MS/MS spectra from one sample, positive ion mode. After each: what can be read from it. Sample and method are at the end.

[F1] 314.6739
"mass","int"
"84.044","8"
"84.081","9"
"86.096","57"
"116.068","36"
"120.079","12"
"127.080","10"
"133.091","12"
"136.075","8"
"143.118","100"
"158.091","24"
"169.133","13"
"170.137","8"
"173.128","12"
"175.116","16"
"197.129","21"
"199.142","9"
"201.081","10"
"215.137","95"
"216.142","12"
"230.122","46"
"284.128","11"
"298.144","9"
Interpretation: Fragments with one fitting formula: 86.096 C5H12N+, 84.081 C5H10N+, 84.044 C4H6NO+. Possible markers: 86.096 (leucine or isoleucine immonium). No confident formula. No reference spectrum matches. Retention time: 67 s.

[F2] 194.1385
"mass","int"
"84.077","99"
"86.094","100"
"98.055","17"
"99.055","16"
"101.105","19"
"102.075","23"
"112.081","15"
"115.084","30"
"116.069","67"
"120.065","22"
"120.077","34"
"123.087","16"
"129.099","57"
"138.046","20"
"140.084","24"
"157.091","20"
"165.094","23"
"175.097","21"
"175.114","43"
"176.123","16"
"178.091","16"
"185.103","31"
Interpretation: Ion formula probably C8H20NO4+. This scan alone may not settle the call. Much of the strong signal is not assigned to this ion. Retention time: 67 s.

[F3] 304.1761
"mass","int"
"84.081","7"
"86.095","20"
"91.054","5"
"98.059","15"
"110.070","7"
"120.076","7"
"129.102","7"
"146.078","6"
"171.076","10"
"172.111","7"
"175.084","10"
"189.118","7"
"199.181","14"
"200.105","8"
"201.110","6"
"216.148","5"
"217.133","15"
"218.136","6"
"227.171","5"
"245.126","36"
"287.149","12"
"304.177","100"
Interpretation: Losses from the precursor: NH3 to 287.149. Likely N=C(N)NCCCC1NC(=O)C(Cc2ccccc2)NC1=O or a close isomer (C15H21N5O2, [M+H]+). Estimated probability 0.71. Retention time: 68 s.
Ranked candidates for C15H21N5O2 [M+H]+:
- N=C(N)NCCCC1NC(=O)C(Cc2ccccc2)NC1=O 71%
- not listed 29%

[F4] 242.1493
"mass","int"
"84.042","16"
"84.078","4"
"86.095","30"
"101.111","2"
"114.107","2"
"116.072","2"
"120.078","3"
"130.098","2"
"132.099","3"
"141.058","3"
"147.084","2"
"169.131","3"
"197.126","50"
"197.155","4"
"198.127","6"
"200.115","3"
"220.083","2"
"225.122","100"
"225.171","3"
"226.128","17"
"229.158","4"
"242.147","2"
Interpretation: Losses from the precursor: NH3 to 225.122, CH3NO to 197.126. Ion formula probably C11H20N3O3+. This scan alone may not settle the call. Estimated probability 0.87. Retention time: 69 s.

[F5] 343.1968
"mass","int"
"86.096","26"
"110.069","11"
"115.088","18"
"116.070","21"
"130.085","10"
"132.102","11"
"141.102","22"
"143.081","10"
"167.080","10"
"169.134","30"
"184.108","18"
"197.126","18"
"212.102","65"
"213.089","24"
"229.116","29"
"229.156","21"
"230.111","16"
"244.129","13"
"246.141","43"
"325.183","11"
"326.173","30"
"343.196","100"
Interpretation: Ion C15H27N4O5+, likely [M+H]+ of C15H26N4O5; structure open. Estimated probability 0.86. Retention time: 69 s.

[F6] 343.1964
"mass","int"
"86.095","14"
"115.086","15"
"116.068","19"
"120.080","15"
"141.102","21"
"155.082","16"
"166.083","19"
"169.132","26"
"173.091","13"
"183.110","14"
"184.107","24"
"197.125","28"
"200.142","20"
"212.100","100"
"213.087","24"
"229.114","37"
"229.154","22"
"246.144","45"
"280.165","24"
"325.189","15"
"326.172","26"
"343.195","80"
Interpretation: Peaks explained: 246.144 C10H20N3O4+, 197.125 C5H17N4O4+. Ion C15H27N4O5+, likely [M+H]+ of C15H26N4O5; structure open. Estimated probability 0.84. Retention time: 70 s.

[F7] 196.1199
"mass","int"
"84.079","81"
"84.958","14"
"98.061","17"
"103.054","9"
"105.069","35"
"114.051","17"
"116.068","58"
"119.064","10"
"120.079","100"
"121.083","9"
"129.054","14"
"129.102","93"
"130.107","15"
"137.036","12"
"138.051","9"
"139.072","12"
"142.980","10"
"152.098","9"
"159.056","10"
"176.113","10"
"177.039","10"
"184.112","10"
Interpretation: No confident formula. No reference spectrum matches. Retention time: 70 s.

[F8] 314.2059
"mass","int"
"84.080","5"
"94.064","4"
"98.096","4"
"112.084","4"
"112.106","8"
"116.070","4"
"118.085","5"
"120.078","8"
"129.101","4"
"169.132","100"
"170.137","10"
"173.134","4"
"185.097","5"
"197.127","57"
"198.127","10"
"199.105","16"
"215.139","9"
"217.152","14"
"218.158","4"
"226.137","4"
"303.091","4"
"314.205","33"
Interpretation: Fragment formulas: 197.127 C10H17N2O2+, 169.132 C9H17N2O+. Likely Pro-Val-Val, CC(C)C(NC(=O)C(NC(=O)C1CCCN1)C(C)C)C(=O)O or a close isomer (C15H27N3O4, [M+H]+). Estimated probability 0.75. Retention time: 71 s.
Ranked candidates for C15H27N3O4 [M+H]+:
- Pro-Val-Val, CC(C)C(NC(=O)C(NC(=O)C1CCCN1)C(C)C)C(=O)O 75%
- not listed 25%

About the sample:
Organism listed for the study: Homo sapiens
MS platform: maXis
Method: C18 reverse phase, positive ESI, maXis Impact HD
Material: culture supernatant
Medium: brain heart infusion broth
Setting: anaerobic
Extract: SPE, 100% methanol elution
Strain: Clostridium cadaveris CC44 001G
Data set: HMP cultures full set
